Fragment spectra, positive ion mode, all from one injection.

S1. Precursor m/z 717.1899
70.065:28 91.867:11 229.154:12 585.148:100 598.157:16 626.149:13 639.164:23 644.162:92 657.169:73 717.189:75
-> Precursor loses C2H4O2 to 657.169, C5H8O4 to 585.148. By mass alone: 70.065 C4H8N+. Eluted at 303 s.

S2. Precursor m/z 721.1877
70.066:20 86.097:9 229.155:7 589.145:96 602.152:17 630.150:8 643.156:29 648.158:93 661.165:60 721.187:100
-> Precursor loses C5H8O4 to 589.145. By mass alone: 86.097 C5H12N+, 70.066 C4H8N+. Eluted at 303 s.

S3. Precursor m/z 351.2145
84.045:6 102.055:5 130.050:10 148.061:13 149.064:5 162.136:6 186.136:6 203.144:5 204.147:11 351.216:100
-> Best ion formula, uncertain: C18H32NaO5+. The call may need more than this one scan. Eluted at 311 s.

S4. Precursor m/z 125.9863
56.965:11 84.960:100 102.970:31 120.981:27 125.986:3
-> Likely calcium adduct ion: CaC3H4NO2+. Estimated probability 0.65. Eluted at 315 s.

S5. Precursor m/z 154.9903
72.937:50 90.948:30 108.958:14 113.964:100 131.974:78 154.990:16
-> Likely inorganic or metal-containing ion. Estimated probability 0.80. Eluted at 316 s.

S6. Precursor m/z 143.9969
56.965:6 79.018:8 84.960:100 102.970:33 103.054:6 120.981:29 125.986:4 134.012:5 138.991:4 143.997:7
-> Likely calcium adduct ion: CaC3H6NO3+. Estimated probability 0.58. Eluted at 323 s.

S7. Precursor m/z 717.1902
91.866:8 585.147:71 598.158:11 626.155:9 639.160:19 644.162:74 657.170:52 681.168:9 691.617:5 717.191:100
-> Tentative formulas, best first: C34H34N2NaO14+ (score 0.32, explains 82%). Precursor loses C2H4O2 to 657.170, C5H8O4 to 585.147. Eluted at 323 s.

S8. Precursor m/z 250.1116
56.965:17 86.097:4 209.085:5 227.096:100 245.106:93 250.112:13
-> Likely calcium adduct ion: CaC12H20NO2+. Estimated probability 0.66. Eluted at 324 s.

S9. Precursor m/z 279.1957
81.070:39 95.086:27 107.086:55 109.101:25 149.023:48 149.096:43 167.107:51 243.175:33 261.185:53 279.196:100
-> Precursor loses H2O to 261.185, 2 H2O to 243.175. By mass alone: 149.096 C10H13O+, 109.101 C8H13+, 107.086 C8H11+, 95.086 C7H11+, 81.070 C6H9+. Eluted at 328 s.

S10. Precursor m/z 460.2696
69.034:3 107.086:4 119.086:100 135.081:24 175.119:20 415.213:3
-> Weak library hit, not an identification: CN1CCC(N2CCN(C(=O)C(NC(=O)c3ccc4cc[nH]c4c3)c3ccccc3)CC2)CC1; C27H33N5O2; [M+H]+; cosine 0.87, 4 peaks. By mass alone: 135.081 C9H11O+, 119.086 C9H11+. Eluted at 332 s.

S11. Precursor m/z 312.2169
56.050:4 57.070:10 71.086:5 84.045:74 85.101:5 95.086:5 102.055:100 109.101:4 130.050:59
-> Likely glutamate dodecanoic acid, CCCCCCCCCCCC(=O)NC(CCC(=O)O)C(=O)O or a close isomer (C17H31NO5, [M+H-H2O]+). Estimated probability 0.79. Eluted at 335 s.
Candidates for C17H31NO5 [M+H-H2O]+, with the chance of each: glutamate dodecanoic acid, CCCCCCCCCCCC(=O)NC(CCC(=O)O)C(=O)O 79%; not listed 21%
Peak assignments: 57.070 C4H9+; 71.086 C5H11+; 84.045 C4H6NO+; 85.101 C6H13+; 95.086 C7H11+; 102.055 C4H8NO2+; 130.050 C5H8NO3+

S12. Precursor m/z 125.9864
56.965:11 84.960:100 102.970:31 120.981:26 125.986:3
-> Likely calcium adduct ion: CaC3H4NO2+. Estimated probability 0.65. Eluted at 342 s.

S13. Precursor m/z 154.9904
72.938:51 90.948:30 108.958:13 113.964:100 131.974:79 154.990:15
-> Likely inorganic or metal-containing ion. Estimated probability 0.80. Eluted at 343 s.

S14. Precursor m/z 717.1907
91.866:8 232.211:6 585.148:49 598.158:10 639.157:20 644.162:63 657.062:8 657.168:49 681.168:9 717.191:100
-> Tentative formulas, best first: C34H34N2NaO14+ (score 0.40, explains 72%). Precursor loses C5H8O4 to 585.148. Eluted at 344 s.

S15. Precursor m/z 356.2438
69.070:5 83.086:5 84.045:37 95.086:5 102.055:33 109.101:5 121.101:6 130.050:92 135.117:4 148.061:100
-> A weak lead: FA 14:1 amide of glutamic acid, C19H33NO5, [M+H]+. Estimated probability 0.68. Eluted at 349 s.
Peak assignments: 69.070 C5H9+; 83.086 C6H11+; 84.045 C4H6NO+; 95.086 C7H11+; 102.055 C4H8NO2+; 109.101 C8H13+; 121.101 C9H13+; 130.050 C5H8NO3+; 135.117 C10H15+; 148.061 C5H10NO4+

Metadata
Study organism: Bacteria
Acquired on: Q Exactive
Preparation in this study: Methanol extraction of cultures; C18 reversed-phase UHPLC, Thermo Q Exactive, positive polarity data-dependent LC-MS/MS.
Sample: strain: JB182
Study: Cheese culture extracts 20190516
Keywords: cheese, bacteria, siderophore
MassIVE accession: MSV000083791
